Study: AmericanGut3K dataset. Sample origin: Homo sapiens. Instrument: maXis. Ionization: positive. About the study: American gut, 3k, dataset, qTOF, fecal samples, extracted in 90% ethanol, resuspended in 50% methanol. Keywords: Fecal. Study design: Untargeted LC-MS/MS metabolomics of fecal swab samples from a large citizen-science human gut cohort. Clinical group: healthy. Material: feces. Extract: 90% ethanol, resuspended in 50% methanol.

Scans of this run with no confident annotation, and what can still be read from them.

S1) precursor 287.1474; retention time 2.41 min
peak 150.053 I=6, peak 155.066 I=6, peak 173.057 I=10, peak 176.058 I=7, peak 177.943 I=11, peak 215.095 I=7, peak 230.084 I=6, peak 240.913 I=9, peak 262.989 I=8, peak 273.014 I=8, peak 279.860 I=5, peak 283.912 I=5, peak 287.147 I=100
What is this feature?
Best ion formula, uncertain: C12H24NaO6+. Another ion of the same compound would help confirm this.

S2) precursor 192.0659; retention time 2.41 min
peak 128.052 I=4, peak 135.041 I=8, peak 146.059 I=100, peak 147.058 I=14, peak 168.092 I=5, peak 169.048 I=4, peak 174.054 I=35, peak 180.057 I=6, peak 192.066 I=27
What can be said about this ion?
Ion formula C10H10NO3+; adduct and structure open. A better scan would help confirm this.

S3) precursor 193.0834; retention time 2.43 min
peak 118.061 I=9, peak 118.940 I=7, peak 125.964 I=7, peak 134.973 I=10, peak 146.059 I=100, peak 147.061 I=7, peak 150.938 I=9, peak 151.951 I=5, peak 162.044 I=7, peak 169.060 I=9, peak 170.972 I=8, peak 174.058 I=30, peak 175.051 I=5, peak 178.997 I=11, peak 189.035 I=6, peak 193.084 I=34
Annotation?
Best ion formula, uncertain: C9H14NaO3+. Another ion of the same compound would help confirm this. Much of the strong signal is not assigned to this ion.
